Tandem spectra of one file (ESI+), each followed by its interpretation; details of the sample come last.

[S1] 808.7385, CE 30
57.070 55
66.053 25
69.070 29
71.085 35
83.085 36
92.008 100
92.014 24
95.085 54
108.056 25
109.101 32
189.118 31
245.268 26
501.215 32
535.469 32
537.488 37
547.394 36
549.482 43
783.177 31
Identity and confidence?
Tentative composition C50H98NO6+. Observed at 29.5 min.

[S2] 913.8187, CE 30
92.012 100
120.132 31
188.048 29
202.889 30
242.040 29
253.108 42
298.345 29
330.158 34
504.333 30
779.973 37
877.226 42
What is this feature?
The ion is C57H110NaO6+. Another ion of the same compound would help confirm this. Observed at 28.9 min.

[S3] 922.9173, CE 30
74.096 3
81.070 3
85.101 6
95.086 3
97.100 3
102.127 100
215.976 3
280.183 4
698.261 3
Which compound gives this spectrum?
Small ions: 102.127 C6H16N+, 85.101 C6H13+. The spectrum may be mixed. Observed at 28.4 min.

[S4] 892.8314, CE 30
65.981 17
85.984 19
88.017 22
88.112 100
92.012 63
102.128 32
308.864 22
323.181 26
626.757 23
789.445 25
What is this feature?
Tentative composition C56H110NO6+. Observed at 29.5 min.

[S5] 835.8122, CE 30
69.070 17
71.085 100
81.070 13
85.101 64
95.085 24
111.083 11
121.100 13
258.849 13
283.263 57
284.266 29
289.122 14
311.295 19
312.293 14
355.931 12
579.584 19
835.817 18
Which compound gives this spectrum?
Tentative composition C54H107O5+. Another ion of the same compound would help confirm this. Confidence 0.51. Observed at 28.9 min.
Assigned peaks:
835.817 precursor
283.263 C18H35O2+
121.100 C9H13+
95.085 C7H11+
85.101 C6H13+
81.070 C6H9+
71.085 C5H11+
69.070 C5H9+

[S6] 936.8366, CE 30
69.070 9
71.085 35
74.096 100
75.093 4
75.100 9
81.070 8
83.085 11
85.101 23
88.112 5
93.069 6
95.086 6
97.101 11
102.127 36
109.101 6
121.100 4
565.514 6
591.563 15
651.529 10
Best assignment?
Tentative composition C61H110NO5+. Confidence 0.74. Observed at 26.9 min.
Assigned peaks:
121.100 C9H13+
109.101 C8H13+
97.101 C7H13+
95.086 C7H11+
93.069 C7H9+
85.101 C6H13+
83.085 C6H11+
81.070 C6H9+
71.085 C5H11+
69.070 C5H9+

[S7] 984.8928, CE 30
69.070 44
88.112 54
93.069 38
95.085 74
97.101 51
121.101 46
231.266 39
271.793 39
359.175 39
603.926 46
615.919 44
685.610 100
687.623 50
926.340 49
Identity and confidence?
Tentative composition C63H118NO6+. Likely class: Glycerolipids. Confidence 0.87. Observed at 27.7 min.
Assigned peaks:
685.610 C45H81O4+
121.101 C9H13+
97.101 C7H13+
95.085 C7H11+
93.069 C7H9+
69.070 C5H9+

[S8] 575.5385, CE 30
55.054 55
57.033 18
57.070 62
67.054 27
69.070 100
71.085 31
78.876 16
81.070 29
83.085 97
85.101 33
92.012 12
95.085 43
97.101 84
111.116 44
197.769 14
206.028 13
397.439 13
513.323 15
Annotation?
Tentative composition C38H71O3+. Confidence 0.61. Observed at 26.9 min.
Assigned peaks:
397.439 C27H57O+
111.116 C8H15+
97.101 C7H13+
95.085 C7H11+
85.101 C6H13+
83.085 C6H11+
81.070 C6H9+
71.085 C5H11+
69.070 C5H9+
67.054 C5H7+
57.070 C4H9+
57.033 C3H5O+
55.054 C4H7+

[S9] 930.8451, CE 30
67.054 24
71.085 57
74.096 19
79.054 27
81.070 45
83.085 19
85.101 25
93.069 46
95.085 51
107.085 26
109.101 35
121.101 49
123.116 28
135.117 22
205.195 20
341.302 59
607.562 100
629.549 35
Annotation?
The ion is C59H112NO6+. Likely class: Glycerolipids. Confidence 1.00. Observed at 27.5 min.
Assigned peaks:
629.549 C41H73O4+
205.195 C15H25+
135.117 C10H15+
123.116 C9H15+
121.101 C9H13+
109.101 C8H13+
107.085 C8H11+
95.085 C7H11+
93.069 C7H9+
85.101 C6H13+
83.085 C6H11+
81.070 C6H9+
79.054 C6H7+
71.085 C5H11+
67.054 C5H7+

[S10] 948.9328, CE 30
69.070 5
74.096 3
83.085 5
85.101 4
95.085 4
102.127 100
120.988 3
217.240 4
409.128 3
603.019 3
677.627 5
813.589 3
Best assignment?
Small ions: 102.127 C6H16N+, 83.085 C6H11+. The spectrum may be mixed. Observed at 28.3 min.

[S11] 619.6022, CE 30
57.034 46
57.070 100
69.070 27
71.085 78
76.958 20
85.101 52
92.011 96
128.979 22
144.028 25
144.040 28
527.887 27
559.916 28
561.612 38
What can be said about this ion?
Small ions: 85.101 C6H13+, 71.085 C5H11+, 69.070 C5H9+, 57.070 C4H9+, 57.034 C3H5O+. Observed at 29.1 min.

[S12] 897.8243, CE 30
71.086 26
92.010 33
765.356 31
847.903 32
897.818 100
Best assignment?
Tentative composition C57H110NaO5+. Another ion of the same compound would help confirm this. Observed at 29.1 min.

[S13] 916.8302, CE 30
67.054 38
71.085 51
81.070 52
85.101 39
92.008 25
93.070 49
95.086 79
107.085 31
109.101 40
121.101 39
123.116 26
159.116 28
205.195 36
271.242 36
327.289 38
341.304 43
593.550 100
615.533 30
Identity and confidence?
Ion C58H110NO6+, likely [M+NH4]+ of C58H106O6; structure open. Likely class: Glycerolipids. Confidence 0.97. Observed at 27.1 min.
Assigned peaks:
615.533 C40H71O4+
593.550 C38H73O4+
341.304 C21H41O3+
327.289 C20H39O3+
271.242 C20H31+
205.195 C15H25+
159.116 C12H15+
123.116 C9H15+
121.101 C9H13+
109.101 C8H13+
107.085 C8H11+
95.086 C7H11+
93.070 C7H9+
85.101 C6H13+
81.070 C6H9+
71.085 C5H11+
67.054 C5H7+

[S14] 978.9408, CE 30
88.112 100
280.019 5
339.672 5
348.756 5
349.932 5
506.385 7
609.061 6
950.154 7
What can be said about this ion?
Tentative composition C62H124NO6+. Likely class: Glycerolipids. Confidence 0.83. Observed at 28.8 min.

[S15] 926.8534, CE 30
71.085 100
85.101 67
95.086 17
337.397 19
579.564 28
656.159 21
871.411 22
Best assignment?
Tentative composition C60H112NO5+. Another ion of the same compound would help confirm this. Confidence 0.58. Observed at 27.7 min.
Assigned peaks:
95.086 C7H11+
85.101 C6H13+
71.085 C5H11+

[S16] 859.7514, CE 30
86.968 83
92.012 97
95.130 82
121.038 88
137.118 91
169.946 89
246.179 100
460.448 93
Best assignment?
Tentative composition C53H104KO5+. Another ion of the same compound would help confirm this. Much of the strong signal is not assigned to this ion. Observed at 28.5 min.

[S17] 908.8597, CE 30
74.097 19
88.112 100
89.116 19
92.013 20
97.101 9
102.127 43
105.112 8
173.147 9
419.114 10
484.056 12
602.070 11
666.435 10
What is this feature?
Small ions: 102.127 C6H16N+, 88.112 C5H14N+, 74.097 C4H12N+. Observed at 27.6 min.

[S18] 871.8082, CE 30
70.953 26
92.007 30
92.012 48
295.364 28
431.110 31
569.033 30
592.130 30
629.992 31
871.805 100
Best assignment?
Tentative composition C55H108NaO5+. Another ion of the same compound would help confirm this. Observed at 29.3 min.

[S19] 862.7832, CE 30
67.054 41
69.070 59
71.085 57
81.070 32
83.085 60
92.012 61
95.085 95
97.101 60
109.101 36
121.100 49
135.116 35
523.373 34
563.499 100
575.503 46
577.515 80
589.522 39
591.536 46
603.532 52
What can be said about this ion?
The ion is C54H104NO6+. Likely class: Glycerolipids. Confidence 1.00. Observed at 27.1 min.
Assigned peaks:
603.532 C39H71O4+
575.503 C37H67O4+
135.116 C10H15+
121.100 C9H13+
109.101 C8H13+
97.101 C7H13+
95.085 C7H11+
83.085 C6H11+
81.070 C6H9+
71.085 C5H11+
69.070 C5H9+
67.054 C5H7+

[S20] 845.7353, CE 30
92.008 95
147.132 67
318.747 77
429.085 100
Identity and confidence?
Tentative composition C52H102KO5+. Another ion of the same compound would help confirm this. Much of the strong signal is not assigned to this ion. Observed at 28.1 min.

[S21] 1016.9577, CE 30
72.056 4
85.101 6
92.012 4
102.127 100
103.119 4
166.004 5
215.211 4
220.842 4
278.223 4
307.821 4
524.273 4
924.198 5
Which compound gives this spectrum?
Small ions: 102.127 C6H16N+, 85.101 C6H13+. Observed at 27.7 min.

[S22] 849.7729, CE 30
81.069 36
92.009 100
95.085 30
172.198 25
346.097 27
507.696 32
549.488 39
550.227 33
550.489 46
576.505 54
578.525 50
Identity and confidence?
The ion is C53H102NO6+. What was isolated is the M+1 isotope of that ion. Observed at 29.0 min.

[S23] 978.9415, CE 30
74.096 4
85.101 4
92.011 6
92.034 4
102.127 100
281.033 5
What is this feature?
Tentative composition C62H124NO6+. Confidence 0.74. Observed at 28.4 min.
Assigned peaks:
85.101 C6H13+

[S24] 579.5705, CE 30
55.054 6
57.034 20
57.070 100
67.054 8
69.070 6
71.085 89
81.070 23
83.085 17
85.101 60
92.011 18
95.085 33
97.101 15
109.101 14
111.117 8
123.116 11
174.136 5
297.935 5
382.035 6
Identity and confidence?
Ranked ion formulas (unconfirmed): C38H75O3+ 0.89. Top candidate: [M+H]+ of C38H74O3. Under C38H75O3+: fragment formulas: 123.116 C9H15+, 111.117 C8H15+, 109.101 C8H13+, 97.101 C7H13+, 95.085 C7H11+, 85.101 C6H13+, 83.085 C6H11+, 81.070 C6H9+, 71.085 C5H11+, 69.070 C5H9+, 67.054 C5H7+, 57.070 C4H9+, 57.034 C3H5O+, 55.054 C4H7+. Observed at 28.5 min.

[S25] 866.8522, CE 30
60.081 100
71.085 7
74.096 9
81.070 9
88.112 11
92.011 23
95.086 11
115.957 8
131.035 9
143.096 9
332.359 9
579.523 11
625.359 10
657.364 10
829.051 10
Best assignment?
Small ions: 95.086 C7H11+, 88.112 C5H14N+, 81.070 C6H9+, 74.096 C4H12N+, 71.085 C5H11+, 60.081 C3H10N+. Observed at 28.0 min.

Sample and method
Organism or sample type: Mus musculus
MS platform: Thermo Q Exactive Orbitrap
Treatment: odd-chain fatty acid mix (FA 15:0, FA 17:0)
Time: 96 h
Strain: 3T3-L1
Genotype: wild type
Dose: 100 uM
Material: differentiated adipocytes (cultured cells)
Data set: Quantifying acyl-chain diversity in isobaric compound lipids containing monomethyl branched-chain fatty acids
Repository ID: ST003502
